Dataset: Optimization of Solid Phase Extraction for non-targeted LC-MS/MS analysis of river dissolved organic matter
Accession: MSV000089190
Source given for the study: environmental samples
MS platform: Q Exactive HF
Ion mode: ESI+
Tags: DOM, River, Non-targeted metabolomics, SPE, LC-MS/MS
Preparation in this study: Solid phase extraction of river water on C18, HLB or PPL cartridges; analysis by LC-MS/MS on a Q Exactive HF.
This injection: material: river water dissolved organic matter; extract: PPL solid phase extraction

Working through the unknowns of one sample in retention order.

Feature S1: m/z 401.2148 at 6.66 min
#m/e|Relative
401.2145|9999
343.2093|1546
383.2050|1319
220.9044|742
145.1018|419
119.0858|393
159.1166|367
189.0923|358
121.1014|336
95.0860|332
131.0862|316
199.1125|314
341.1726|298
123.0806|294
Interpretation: Tentative composition C18H34NaO8+. This ion alone may not settle the call. (p = 0.73).
Fragment ions: 95.0860 = C7H11+ | 119.0858 = C9H11+ | 121.1014 = C9H13+ | 123.0806 = C8H11O+ | 131.0862 = C10H11+ | 145.1018 = C11H13+ | 159.1166 = C12H15+ | 199.1125 = C14H15O+ | 343.2093 = C16H32NaO6+ | 383.2050 = C18H32NaO7+ | 401.2145 = precursor

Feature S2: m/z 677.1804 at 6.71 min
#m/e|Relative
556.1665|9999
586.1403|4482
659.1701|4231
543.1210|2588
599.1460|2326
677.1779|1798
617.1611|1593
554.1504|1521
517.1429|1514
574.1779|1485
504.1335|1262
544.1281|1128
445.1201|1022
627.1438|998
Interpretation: Precursor loses H2O to 659.1701, C2H4O2 to 617.1611. Ranked ion formulas (unconfirmed): C34H33N2O11S+ 0.55. The first would be C34H32N2O11S as [M+H]+. Assuming C34H33N2O11S+: fragment formulas: 659.1701 C34H31N2O10S+, 627.1438 C33H27N2O9S+, 617.1611 C32H29N2O9S+, 586.1403 C28H28NO11S+, 544.1281 C26H26NO10S+, 543.1210 C32H19N2O7+, 517.1429 C28H25N2O6S+, 504.1335 C24H26NO9S+.

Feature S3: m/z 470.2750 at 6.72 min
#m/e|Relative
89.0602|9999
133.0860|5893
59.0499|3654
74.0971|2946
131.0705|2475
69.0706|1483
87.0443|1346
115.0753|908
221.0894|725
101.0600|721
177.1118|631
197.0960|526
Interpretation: Tentative composition C24H40NO8+. (p = 0.51).
Fragment ions: 59.0499 = C3H7O+ | 69.0706 = C5H9+ | 74.0971 = C4H12N+ | 87.0443 = C4H7O2+ | 89.0602 = C4H9O2+ | 101.0600 = C5H9O2+ | 115.0753 = C6H11O2+ | 131.0705 = C6H11O3+ | 133.0860 = C6H13O3+ | 177.1118 = C8H17O4+ | 197.0960 = C14H13O+

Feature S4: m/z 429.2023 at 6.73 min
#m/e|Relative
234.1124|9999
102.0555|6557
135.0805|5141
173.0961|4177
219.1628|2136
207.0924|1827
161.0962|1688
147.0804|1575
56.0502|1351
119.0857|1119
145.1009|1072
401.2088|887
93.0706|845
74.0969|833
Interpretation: Tentative composition C23H29N2O6+. (p = 0.64).
Fragment ions: 56.0502 = C3H6N+ | 74.0969 = C4H12N+ | 93.0706 = C7H9+ | 102.0555 = C4H8NO2+ | 119.0857 = C9H11+ | 135.0805 = C9H11O+ | 145.1009 = C11H13+ | 147.0804 = C10H11O+ | 161.0962 = C11H13O+ | 173.0961 = C12H13O+ | 207.0924 = C14H11N2+ | 219.1628 = C14H21NO+• | 234.1124 = C13H16NO3+ | 401.2088 = C22H29N2O5+

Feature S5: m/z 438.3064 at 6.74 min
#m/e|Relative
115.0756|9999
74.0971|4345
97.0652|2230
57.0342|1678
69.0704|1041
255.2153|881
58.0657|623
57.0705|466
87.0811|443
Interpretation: Small ions: 115.0756 C6H11O2+, 97.0652 C6H9O+, 69.0704 C5H9+.

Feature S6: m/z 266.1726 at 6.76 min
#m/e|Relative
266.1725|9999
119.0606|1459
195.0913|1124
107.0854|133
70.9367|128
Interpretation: Ion formula C13H25NNaO3+; adduct and structure open. This ion alone may not settle the call.

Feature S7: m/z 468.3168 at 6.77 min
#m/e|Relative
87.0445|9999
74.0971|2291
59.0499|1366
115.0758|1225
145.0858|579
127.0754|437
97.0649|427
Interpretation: Ranked ion formulas (unconfirmed): C22H46NO9+ 0.68. Assuming C22H46NO9+: fragments: 145.0858 C7H13O3+, 127.0754 C7H11O2+, 115.0758 C6H11O2+, 97.0649 C6H9O+, 87.0445 C4H7O2+, 59.0499 C3H7O+.

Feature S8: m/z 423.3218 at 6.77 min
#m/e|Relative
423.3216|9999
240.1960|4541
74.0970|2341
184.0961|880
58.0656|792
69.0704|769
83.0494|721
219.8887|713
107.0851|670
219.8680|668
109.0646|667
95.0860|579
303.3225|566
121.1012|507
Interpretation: Small ions: 121.1012 C9H13+, 109.0646 C7H9O+, 95.0860 C7H11+, 83.0494 C5H7O+, 69.0704 C5H9+, 58.0656 C3H8N+.

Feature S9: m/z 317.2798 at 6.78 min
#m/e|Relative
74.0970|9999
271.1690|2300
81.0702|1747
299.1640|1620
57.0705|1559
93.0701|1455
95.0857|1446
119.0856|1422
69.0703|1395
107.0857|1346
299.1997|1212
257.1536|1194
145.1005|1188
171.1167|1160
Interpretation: Tentative composition C17H37N2O3+. This scan alone may not settle the call. (p = 0.77).
Fragment ions: 57.0705 = C4H9+ | 69.0703 = C5H9+ | 74.0970 = C4H12N+ | 81.0702 = C6H9+ | 93.0701 = C7H9+ | 95.0857 = C7H11+ | 107.0857 = C8H11+ | 119.0856 = C9H11+ | 145.1005 = C11H13+ | 171.1167 = C13H15+

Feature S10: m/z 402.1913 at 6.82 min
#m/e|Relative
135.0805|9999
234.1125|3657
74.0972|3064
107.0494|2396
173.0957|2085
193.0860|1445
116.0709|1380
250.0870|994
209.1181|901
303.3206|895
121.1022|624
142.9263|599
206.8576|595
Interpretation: Small ions: 135.0805 C9H11O+, 116.0709 C5H10NO2+, 107.0494 C7H7O+.

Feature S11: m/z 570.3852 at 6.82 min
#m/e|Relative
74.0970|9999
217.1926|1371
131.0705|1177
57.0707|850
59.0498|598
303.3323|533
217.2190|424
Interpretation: Tentative composition C27H56NO11+. This ion alone may not settle the call. (p = 0.85).
Fragment ions: 57.0707 = C4H9+ | 59.0498 = C3H7O+ | 74.0970 = C4H12N+ | 131.0705 = C6H11O3+

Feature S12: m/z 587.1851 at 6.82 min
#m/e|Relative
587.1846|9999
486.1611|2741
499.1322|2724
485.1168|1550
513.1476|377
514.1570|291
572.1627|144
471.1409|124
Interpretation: Ranked ion formulas (unconfirmed): C26H32N2NaO12+ 0.66; C34H28N4O4P+ 0.08. The first would be C26H32N2O12 as [M+Na]+. Assuming C26H32N2NaO12+: peaks explained: 513.1476 C23H26N2NaO10+, 499.1322 C22H24N2NaO10+, 486.1611 C21H28NO12+, 485.1168 C21H22N2NaO10+, 471.1409 C23H23N2O9+.

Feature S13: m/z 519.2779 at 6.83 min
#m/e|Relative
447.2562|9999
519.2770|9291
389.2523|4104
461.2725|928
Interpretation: Tentative composition C23H44NaO11+. (p = 0.79).
Fragment ions: 389.2523 = C18H38NaO7+ | 447.2562 = C20H40NaO9+ | 461.2725 = C21H42NaO9+ | 519.2770 = precursor

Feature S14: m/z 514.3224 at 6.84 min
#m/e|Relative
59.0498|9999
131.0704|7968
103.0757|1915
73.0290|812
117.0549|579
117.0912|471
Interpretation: Likely formula C23H44O11 ([M+NH4]+, ion C23H48NO11+). (p = 0.90).
Fragment ions: 59.0498 = C3H7O+ | 73.0290 = C3H5O2+ | 103.0757 = C5H11O2+ | 117.0549 = C5H9O3+ | 117.0912 = C6H13O2+ | 131.0704 = C6H11O3+

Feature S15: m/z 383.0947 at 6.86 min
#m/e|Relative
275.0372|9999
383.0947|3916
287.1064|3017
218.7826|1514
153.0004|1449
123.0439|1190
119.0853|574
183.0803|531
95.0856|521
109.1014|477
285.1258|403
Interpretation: Likely formula C21H18O5S ([M+H]+, ion C21H19O5S+). (p = 0.85).
Fragment ions: 95.0856 = C7H11+ | 119.0853 = C9H11+ | 123.0439 = C7H7O2+ | 153.0004 = C7H5O2S+ | 183.0803 = C13H11O+ | 275.0372 = C14H11O4S+ | 287.1064 = C20H15O2+ | 383.0947 = precursor
Chance of each structure for C21H18O5S [M+H]+: CC1=CC(=C(c2ccc(O)c(C)c2)c2ccccc2S(=O)(=O)O)C=CC1=O 0.08 | cresol red, Cc1cc(C2(c3ccc(O)c(C)c3)OS(=O)(=O)c3ccccc32)ccc1O 0.08 | CC1=CC(=O)C=CC1=C(c1ccc(O)cc1C)c1ccccc1S(=O)(=O)O 0.06 | Cc1cc(O)ccc1C1(c2ccc(O)cc2C)c2ccccc2OS1(=O)=O 0.03 | something else 0.75
